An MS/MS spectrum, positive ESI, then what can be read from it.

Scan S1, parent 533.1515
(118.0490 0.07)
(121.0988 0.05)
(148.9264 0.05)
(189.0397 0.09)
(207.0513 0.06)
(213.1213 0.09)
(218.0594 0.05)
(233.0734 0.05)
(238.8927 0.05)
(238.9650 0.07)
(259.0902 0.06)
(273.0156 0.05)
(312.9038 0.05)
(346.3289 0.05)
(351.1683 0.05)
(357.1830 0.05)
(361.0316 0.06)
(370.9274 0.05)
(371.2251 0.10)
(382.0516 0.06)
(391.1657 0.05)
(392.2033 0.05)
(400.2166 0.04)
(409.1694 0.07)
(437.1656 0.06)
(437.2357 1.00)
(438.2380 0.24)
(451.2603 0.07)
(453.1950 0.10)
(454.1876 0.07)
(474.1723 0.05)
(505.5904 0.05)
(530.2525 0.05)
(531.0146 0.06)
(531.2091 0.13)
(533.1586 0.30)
Neutral losses: SO3 to 453.1950. Low-mass fragments fit 118.0490 C4H8NO3+. Retention 2.4 min.

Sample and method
Source: Homo sapiens
Instrument: maXis
Preparation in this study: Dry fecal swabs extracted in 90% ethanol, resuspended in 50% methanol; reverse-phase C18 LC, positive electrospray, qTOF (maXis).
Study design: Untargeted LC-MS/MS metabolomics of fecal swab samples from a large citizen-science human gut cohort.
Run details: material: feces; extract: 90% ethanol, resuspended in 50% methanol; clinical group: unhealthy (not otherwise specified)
Title: AmericanGut3K dataset
Repository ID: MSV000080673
